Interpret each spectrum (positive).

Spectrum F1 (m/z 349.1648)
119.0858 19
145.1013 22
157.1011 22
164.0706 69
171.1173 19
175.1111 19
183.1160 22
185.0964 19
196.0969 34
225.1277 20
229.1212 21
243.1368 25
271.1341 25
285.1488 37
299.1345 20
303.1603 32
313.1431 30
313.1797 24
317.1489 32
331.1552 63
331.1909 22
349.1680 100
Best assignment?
Mass differences fit H2O to 331.1552, 2 H2O to 313.1431, CH2O2 to 303.1603, CH2O2 + H2O to 285.1488. Low-mass fragments fit 171.1173 C13H15+, 157.1011 C12H13+, 119.0858 C9H11+. Elutes at 340 s.

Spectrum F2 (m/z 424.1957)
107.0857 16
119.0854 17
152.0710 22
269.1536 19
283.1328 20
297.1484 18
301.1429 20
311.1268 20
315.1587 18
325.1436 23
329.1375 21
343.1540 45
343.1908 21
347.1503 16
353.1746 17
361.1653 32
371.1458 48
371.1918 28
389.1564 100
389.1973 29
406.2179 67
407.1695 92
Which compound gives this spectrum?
The ion is C21H30NO8+. Elutes at 341 s.
Peak formulas, by exact mass: m/z 107.0857 C8H11+; m/z 119.0854 C9H11+; m/z 152.0710 C8H10NO2+; m/z 269.1536 C18H21O2+; m/z 283.1328 C18H19O3+; m/z 297.1484 C19H21O3+; m/z 301.1429 C18H21O4+; m/z 311.1268 C19H19O4+; m/z 315.1587 C19H23O4+; m/z 325.1436 C20H21O4+ loss of CH9NO4; m/z 329.1375 C19H21O5+ loss of C2H9NO3; m/z 343.1540 C20H23O5+ loss of CH7NO3; m/z 347.1503 C19H23O6+ loss of C2H7NO2; m/z 361.1653 C20H25O6+ loss of CH5NO2; m/z 407.1695 C21H27O8+ loss of NH3

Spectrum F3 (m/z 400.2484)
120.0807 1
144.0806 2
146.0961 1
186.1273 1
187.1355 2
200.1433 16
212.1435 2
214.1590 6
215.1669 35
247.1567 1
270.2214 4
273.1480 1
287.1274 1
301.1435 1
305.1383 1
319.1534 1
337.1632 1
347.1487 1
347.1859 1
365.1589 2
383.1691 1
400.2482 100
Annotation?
Best ion formula, uncertain: C24H34NO4+. Elutes at 342 s.
Peak formulas, by exact mass: m/z 144.0806 C10H10N+; m/z 200.1433 C14H18N+; m/z 212.1435 C15H18N+; m/z 214.1590 C15H20N+; m/z 215.1669 C15H21N+•; m/z 270.2214 C19H28N+; m/z 400.2482 precursor

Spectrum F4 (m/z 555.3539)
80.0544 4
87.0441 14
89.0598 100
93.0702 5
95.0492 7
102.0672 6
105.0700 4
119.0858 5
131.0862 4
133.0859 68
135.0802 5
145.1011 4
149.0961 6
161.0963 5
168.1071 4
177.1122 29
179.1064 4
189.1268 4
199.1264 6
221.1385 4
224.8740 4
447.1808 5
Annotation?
Best ion formula, uncertain: C30H51O9+. The call may need more than this one scan. Elutes at 343 s.
Peak formulas, by exact mass: m/z 87.0441 C4H7O2+; m/z 89.0598 C4H9O2+; m/z 93.0702 C7H9+; m/z 95.0492 C6H7O+; m/z 105.0700 C8H9+; m/z 119.0858 C9H11+; m/z 131.0862 C10H11+; m/z 149.0961 C10H13O+; m/z 161.0963 C11H13O+; m/z 177.1122 C8H17O4+; m/z 179.1064 C11H15O2+; m/z 189.1268 C13H17O+; m/z 221.1385 C10H21O5+

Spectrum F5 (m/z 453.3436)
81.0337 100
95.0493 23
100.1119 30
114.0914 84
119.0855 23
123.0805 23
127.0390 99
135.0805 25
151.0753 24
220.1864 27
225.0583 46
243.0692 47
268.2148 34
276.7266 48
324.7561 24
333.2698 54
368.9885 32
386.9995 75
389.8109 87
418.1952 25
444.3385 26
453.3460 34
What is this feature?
C24H45N4O4+; most likely C24H44N4O4 as [M+H]+. No structure assigned. A better scan would help confirm this. Elutes at 344 s.
Ranked candidates for C24H44N4O4 [M+H]+: O=C1CCCCCNC(=O)CCCCCNC(=O)CCCCCNC(=O)CCCCCN1: 0.11; none of these: 0.89
Peak formulas, by exact mass: m/z 81.0337 C5H5O+; m/z 95.0493 C6H7O+; m/z 100.1119 C6H14N+; m/z 114.0914 C6H12NO+; m/z 119.0855 C9H11+; m/z 123.0805 C8H11O+; m/z 127.0390 C6H7O3+; m/z 151.0753 C9H11O2+; m/z 453.3460 precursor

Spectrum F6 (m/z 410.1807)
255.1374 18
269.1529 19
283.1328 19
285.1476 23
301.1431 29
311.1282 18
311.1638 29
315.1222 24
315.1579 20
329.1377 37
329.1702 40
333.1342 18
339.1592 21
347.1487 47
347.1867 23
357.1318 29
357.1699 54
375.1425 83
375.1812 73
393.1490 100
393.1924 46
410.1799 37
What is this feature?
C20H28NO8+; most likely C20H24O8 as [M+NH4]+. No structure assigned. Elutes at 350 s.
Peak formulas, by exact mass: m/z 255.1374 C17H19O2+; m/z 269.1529 C18H21O2+; m/z 283.1328 C18H19O3+; m/z 285.1476 C18H21O3+; m/z 301.1431 C18H21O4+; m/z 311.1282 C19H19O4+ loss of CH9NO4; m/z 315.1222 C18H19O5+ loss of C2H9NO3; m/z 315.1579 C19H23O4+ loss of CH5NO4; m/z 329.1377 C19H21O5+ loss of CH7NO3; m/z 333.1342 C18H21O6+ loss of C2H7NO2; m/z 347.1487 C19H23O6+ loss of CH5NO2; m/z 357.1318 C20H21O6+ loss of 2 H2O + NH3; m/z 375.1425 C20H23O7+ loss of H2O + NH3; m/z 410.1799 precursor

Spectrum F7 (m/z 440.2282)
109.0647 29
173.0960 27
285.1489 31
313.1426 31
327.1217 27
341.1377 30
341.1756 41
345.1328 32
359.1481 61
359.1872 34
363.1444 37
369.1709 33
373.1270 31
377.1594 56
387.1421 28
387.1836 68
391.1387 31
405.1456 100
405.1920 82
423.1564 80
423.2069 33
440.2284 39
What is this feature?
C22H34NO8+; most likely C22H30O8 as [M+NH4]+. No structure assigned. Elutes at 354 s.
Peak formulas, by exact mass: m/z 109.0647 C7H9O+; m/z 173.0960 C12H13O+; m/z 313.1426 C19H21O4+; m/z 327.1217 C19H19O5+; m/z 341.1377 C20H21O5+ loss of C2H13NO3; m/z 341.1756 C21H25O4+ loss of CH9NO4; m/z 345.1328 C19H21O6+ loss of C3H13NO2; m/z 359.1481 C20H23O6+ loss of C2H11NO2; m/z 363.1444 C19H23O7+ loss of C3H11NO; m/z 369.1709 C22H25O5+ loss of H9NO3; m/z 377.1594 C20H25O7+ loss of C2H9NO; m/z 405.1920 C22H29O7+ loss of H2O + NH3; m/z 440.2284 precursor

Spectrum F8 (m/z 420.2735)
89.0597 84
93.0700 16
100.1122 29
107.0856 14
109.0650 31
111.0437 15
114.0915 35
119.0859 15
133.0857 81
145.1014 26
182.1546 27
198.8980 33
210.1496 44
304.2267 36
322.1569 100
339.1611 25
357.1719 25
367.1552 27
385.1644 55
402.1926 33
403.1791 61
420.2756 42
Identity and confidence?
Formula candidates: C24H38NO5+ (score 0.20, explains 57%). Low-mass fragments fit 119.0859 C9H11+, 114.0915 C6H12NO+, 109.0650 C7H9O+, 107.0856 C8H11+, 100.1122 C6H14N+, 93.0700 C7H9+, 89.0597 C4H9O2+. Elutes at 355 s.

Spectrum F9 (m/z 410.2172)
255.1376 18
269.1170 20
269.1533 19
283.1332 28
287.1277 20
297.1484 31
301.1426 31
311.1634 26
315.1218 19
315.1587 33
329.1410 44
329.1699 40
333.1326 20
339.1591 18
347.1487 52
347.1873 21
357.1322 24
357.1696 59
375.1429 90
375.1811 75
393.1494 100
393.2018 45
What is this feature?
C21H32NO7+; most likely C21H28O7 as [M+NH4]+. No structure assigned. Elutes at 357 s.
Peak formulas, by exact mass: m/z 269.1533 C18H21O2+; m/z 283.1332 C18H19O3+; m/z 297.1484 C19H21O3+; m/z 301.1426 C18H21O4+; m/z 311.1634 C20H23O3+ loss of CH9NO4; m/z 315.1218 C18H19O5+ loss of C3H13NO2; m/z 315.1587 C19H23O4+ loss of C2H9NO3; m/z 333.1326 C18H21O6+ loss of C3H11NO; m/z 339.1591 C21H23O4+ loss of H9NO3; m/z 347.1487 C19H23O6+ loss of C2H9NO; m/z 357.1696 C21H25O5+ loss of 2 H2O + NH3; m/z 375.1811 C21H27O6+ loss of H2O + NH3

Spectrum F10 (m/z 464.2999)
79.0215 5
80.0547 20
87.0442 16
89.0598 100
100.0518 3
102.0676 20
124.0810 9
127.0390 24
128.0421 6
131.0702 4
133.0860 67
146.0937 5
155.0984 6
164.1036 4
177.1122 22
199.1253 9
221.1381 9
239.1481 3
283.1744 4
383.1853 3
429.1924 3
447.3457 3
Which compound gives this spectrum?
Formula candidates: C26H42NO6+ (score 0.30, explains 67%). Low-mass fragments fit 127.0390 C6H7O3+, 89.0598 C4H9O2+, 87.0442 C4H7O2+. Elutes at 364 s.

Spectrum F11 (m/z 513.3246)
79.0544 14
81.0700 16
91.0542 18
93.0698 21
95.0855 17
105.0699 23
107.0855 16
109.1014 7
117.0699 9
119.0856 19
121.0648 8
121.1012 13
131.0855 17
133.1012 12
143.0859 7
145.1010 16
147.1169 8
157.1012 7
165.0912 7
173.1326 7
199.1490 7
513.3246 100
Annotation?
Formula candidates: C28H49O6S+ (score 0.84, explains 100%). If right, neutral C28H48O6S, [M+H]+. If C28H49O6S+: assigned ions: 199.1490 C15H19+, 173.1326 C13H17+, 165.0912 C10H13O2+, 157.1012 C12H13+, 147.1169 C11H15+, 143.0859 C11H11+, 131.0855 C10H11+, 121.0648 C8H9O+, 119.0856 C9H11+, 117.0699 C9H9+, 109.1014 C8H13+, 107.0855 C8H11+, 105.0699 C8H9+, 95.0855 C7H11+, 93.0698 C7H9+, 91.0542 C7H7+, 81.0700 C6H9+, 79.0544 C6H7+. Elutes at 365 s.

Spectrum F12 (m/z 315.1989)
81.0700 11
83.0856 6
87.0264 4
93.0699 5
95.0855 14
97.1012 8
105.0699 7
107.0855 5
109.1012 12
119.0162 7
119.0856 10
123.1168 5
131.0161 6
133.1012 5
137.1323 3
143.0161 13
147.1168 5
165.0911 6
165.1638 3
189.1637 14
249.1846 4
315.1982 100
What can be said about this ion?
Formula candidates: C17H31O3S+ (score 0.50, explains 100%). If C17H31O3S+: fragment formulas: 249.1846 C16H25O2+, 189.1637 C14H21+, 165.1638 C12H21+, 165.0911 C10H13O2+, 147.1168 C11H15+, 143.0161 C6H7O2S+, 137.1323 C10H17+, 131.0161 C5H7O2S+, 123.1168 C9H15+, 119.0856 C9H11+, 119.0162 C4H7O2S+, 109.1012 C8H13+, 107.0855 C8H11+, 105.0699 C8H9+, 97.1012 C7H13+, 95.0855 C7H11+, 93.0699 C7H9+, 87.0264 C4H7S+, 83.0856 C6H11+, 81.0700 C6H9+. Elutes at 365 s.

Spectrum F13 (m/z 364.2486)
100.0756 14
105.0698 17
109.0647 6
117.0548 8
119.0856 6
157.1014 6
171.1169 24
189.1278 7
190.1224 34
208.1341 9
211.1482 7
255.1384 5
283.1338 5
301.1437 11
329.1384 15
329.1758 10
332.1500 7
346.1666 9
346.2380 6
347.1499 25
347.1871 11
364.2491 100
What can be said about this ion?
Best ion formula, uncertain: C21H34NO4+. Elutes at 366 s.
Peak formulas, by exact mass: m/z 100.0756 C5H10NO+; m/z 105.0698 C8H9+; m/z 109.0647 C7H9O+; m/z 117.0548 C5H9O3+; m/z 119.0856 C9H11+; m/z 157.1014 C12H13+; m/z 171.1169 C13H15+; m/z 189.1278 C13H17O+; m/z 190.1224 C12H16NO+; m/z 208.1341 C12H18NO2+; m/z 346.2380 C21H32NO3+ loss of H2O; m/z 364.2491 precursor

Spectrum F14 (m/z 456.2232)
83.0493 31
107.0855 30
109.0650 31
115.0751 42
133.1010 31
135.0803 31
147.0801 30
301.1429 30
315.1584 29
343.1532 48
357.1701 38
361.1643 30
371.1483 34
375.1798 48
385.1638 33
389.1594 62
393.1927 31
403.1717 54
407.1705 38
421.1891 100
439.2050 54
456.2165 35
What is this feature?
C22H34NO9+; most likely C22H30O9 as [M+NH4]+. No structure assigned. Elutes at 368 s.
Peak formulas, by exact mass: m/z 83.0493 C5H7O+; m/z 107.0855 C8H11+; m/z 109.0650 C7H9O+; m/z 115.0751 C6H11O2+; m/z 147.0801 C10H11O+; m/z 315.1584 C19H23O4+; m/z 343.1532 C20H23O5+; m/z 357.1701 C21H25O5+ loss of CH9NO4; m/z 361.1643 C20H25O6+ loss of C2H9NO3; m/z 371.1483 C21H23O6+ loss of CH11NO3; m/z 375.1798 C21H27O6+ loss of CH7NO3; m/z 385.1638 C22H25O6+ loss of H9NO3; m/z 389.1594 C21H25O7+ loss of CH9NO2; m/z 393.1927 C21H29O7+ loss of CH5NO2; m/z 407.1705 C21H27O8+ loss of CH7NO

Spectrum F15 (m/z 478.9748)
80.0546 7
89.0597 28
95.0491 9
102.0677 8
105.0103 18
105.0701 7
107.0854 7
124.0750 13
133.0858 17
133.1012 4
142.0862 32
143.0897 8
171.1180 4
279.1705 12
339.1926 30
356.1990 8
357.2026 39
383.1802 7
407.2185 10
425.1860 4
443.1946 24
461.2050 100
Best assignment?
Low-mass fragments fit 142.0862 C7H12NO2+, 107.0854 C8H11+, 105.0701 C8H9+, 95.0491 C6H7O+, 89.0597 C4H9O2+. Elutes at 369 s.

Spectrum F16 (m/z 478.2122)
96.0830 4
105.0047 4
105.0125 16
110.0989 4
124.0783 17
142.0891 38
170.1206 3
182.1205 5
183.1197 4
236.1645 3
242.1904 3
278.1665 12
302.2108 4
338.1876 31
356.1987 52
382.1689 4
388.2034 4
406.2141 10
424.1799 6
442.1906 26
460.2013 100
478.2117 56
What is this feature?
Mass differences fit H2O to 460.2013, 2 H2O to 442.1906. Elutes at 370 s.

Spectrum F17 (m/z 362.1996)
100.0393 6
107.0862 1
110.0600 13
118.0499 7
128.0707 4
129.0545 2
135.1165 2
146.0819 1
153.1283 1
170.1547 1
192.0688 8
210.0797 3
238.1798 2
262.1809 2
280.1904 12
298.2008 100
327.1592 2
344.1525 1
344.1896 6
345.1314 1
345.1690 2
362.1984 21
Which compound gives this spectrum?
Formula candidates: C17H32NO5S+ (score 0.86, explains 87%). If right, neutral C17H31NO5S, [M+H]+. If C17H32NO5S+: assigned ions: 344.1896 C17H30NO4S+, 298.2008 C16H28NO4+, 280.1904 C16H26NO3+, 192.0688 C7H14NO3S+, 128.0707 C6H10NO2+, 118.0499 C4H8NO3+, 110.0600 C6H8NO+, 100.0393 C4H6NO2+. Elutes at 372 s.

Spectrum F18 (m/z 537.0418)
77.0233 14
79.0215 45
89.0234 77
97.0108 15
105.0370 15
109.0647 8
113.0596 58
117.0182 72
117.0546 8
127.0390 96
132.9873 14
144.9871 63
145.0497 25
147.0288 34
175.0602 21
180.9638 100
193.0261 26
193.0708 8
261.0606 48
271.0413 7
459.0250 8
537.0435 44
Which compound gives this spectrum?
Low-mass fragments fit 127.0390 C6H7O3+, 117.0546 C5H9O3+, 113.0596 C6H9O2+, 109.0647 C7H9O+, 89.0234 C3H5O3+, 77.0233 C2H5O3+. Elutes at 374 s.

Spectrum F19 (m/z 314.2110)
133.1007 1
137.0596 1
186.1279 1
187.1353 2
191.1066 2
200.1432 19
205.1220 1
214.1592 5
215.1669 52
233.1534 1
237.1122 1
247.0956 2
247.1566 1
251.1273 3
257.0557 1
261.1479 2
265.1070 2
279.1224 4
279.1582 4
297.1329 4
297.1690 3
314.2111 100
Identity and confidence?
C20H28NO2+; most likely C20H27NO2 as [M+H]+. No structure assigned. Elutes at 374 s.
Peak formulas, by exact mass: m/z 200.1432 C14H18N+; m/z 214.1592 C15H20N+; m/z 215.1669 C15H21N+•; m/z 314.2111 precursor

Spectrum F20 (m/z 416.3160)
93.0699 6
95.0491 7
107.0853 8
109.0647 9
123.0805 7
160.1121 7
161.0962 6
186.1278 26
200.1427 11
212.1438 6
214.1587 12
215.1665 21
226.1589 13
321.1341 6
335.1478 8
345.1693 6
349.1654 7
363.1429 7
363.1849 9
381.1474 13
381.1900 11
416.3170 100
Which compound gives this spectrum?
Best ion formula, uncertain: C26H42NO3+. A better scan would help confirm this. Elutes at 374 s.
Peak formulas, by exact mass: m/z 93.0699 C7H9+; m/z 95.0491 C6H7O+; m/z 107.0853 C8H11+; m/z 109.0647 C7H9O+; m/z 123.0805 C8H11O+; m/z 160.1121 C11H14N+; m/z 161.0962 C11H13O+; m/z 186.1278 C13H16N+; m/z 200.1427 C14H18N+; m/z 212.1438 C15H18N+; m/z 214.1587 C15H20N+; m/z 215.1665 C15H21N+•; m/z 226.1589 C16H20N+; m/z 416.3170 precursor

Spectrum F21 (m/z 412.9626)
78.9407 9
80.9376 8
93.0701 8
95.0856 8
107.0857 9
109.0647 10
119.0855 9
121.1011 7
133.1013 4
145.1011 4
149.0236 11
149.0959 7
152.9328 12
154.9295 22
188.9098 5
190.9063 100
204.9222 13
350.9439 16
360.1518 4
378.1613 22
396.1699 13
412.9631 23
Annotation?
Reads as inorganic or metal-containing ion. Elutes at 379 s.

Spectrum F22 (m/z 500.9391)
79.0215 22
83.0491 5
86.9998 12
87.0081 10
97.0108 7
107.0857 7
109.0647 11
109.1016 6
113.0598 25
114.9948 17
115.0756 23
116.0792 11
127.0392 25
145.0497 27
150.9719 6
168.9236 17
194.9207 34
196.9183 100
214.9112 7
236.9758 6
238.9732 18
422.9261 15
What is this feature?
Reads as inorganic or metal-containing ion. Elutes at 382 s.

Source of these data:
Source given for the study: environmental samples
Acquired on: Q Exactive
Extract: solid phase extraction (PPL), methanol
Method: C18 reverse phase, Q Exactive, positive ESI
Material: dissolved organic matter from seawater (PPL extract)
Study: Lab ETNP 2017 and 2018
Repository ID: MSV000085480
